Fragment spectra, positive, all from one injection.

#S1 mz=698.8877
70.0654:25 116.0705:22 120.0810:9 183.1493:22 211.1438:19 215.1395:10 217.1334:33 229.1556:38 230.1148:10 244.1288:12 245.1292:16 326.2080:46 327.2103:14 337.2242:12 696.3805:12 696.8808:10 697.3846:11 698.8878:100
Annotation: Low-mass fragments fit 116.0705 C5H10NO2+, 70.0654 C4H8N+. RT 391 s.

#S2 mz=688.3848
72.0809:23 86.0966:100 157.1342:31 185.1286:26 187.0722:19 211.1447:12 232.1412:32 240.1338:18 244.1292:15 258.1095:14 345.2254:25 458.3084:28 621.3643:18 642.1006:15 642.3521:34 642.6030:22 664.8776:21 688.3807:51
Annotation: Low-mass fragments fit 86.0966 C5H12N+, 72.0809 C4H10N+. RT 582 s.

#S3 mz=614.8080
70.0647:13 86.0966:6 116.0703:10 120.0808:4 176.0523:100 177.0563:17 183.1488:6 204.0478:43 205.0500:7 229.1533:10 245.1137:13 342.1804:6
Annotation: Low-mass fragments fit 116.0703 C5H10NO2+, 86.0966 C5H12N+, 70.0647 C4H8N+. RT 535 s.

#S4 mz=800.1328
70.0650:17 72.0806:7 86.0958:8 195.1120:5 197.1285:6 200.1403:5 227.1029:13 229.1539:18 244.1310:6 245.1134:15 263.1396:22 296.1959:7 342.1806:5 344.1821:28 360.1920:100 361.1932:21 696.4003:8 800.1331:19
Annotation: Low-mass fragments fit 86.0958 C5H12N+, 72.0806 C4H10N+, 70.0650 C4H8N+. RT 487 s.

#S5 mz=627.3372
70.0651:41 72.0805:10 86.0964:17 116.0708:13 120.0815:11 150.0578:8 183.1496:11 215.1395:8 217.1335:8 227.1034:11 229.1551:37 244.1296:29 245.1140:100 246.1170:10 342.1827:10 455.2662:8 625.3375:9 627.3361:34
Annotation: Low-mass fragments fit 116.0708 C5H10NO2+, 86.0964 C5H12N+, 72.0805 C4H10N+, 70.0651 C4H8N+. RT 410 s.

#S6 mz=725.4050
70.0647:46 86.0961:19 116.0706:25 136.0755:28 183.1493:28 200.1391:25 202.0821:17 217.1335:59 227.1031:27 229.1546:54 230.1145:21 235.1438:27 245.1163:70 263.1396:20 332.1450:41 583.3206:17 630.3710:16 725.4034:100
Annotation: Low-mass fragments fit 136.0755 C8H10NO+, 116.0706 C5H10NO2+, 86.0961 C5H12N+, 70.0647 C4H8N+. RT 441 s.

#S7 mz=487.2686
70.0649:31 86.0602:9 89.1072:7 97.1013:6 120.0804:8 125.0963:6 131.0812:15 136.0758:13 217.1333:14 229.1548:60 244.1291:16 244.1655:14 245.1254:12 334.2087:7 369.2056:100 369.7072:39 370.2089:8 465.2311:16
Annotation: Low-mass fragments fit 136.0758 C8H10NO+, 131.0812 C5H11N2O2+, 125.0963 C8H13O+, 97.1013 C7H13+, 89.1072 C4H13N2+, 86.0602 C4H8NO+, 70.0649 C4H8N+. RT 136 s.

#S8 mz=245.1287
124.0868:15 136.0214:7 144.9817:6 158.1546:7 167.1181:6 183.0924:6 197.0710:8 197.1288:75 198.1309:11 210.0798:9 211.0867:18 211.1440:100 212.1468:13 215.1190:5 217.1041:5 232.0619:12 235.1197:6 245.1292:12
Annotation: Low-mass fragments fit 167.1181 C9H15N2O+, 124.0868 C6H10N3+. RT 1190 s.

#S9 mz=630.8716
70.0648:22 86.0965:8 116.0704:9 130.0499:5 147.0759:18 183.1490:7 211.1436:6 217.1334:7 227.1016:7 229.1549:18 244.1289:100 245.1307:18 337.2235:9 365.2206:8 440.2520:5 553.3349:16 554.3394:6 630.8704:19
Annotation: Low-mass fragments fit 147.0759 C5H11N2O3+, 116.0704 C5H10NO2+, 86.0965 C5H12N+, 70.0648 C4H8N+. RT 412 s.

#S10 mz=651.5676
70.0648:36[C4H8N+] 95.0855:4 97.1011:3 115.0863:100[C5H11N2O+] 116.0704:22[C5H10NO2+] 116.0883:7 123.1172:4[C9H15+] 126.0312:5 133.0972:9[C5H13N2O2+] 141.0658:3 159.0761:4 237.2215:4[C16H29O+] 244.1294:12 333.2899:5[C21H37N2O+] 351.2999:7[C21H39N2O2+] 352.2852:14[C21H38NO3+] 353.2899:3 651.5673:9[C39H75N2O5+ precursor]
Annotation: Tentatively CCCCCCCCC=CCCCCCCCCCCCC(=O)OC(CCCCC)CCCCCC(=O)NC(CCCN)C(=O)O or a related isomer (C39H74N2O5, [M+H]+). Likely class: Carboxylic acids and derivatives. Estimated probability 0.52. RT 929 s.

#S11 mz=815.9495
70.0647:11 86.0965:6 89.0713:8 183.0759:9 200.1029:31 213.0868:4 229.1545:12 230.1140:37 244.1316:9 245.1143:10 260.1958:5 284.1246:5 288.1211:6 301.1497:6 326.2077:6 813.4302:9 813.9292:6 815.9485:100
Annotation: Low-mass fragments fit 89.0713 C3H9N2O+, 86.0965 C5H12N+, 70.0647 C4H8N+. RT 415 s.

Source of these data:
Organism: Burkholderia
Mass spectrometer: impact
Genotype: wild type
Medium: LB
Strain: Burkholderia cenocepacia K56-2
Extract: solid-phase extraction
Project: Burkholderia trimethoprim LB
Tags: Burkholderia, Trimethoprim
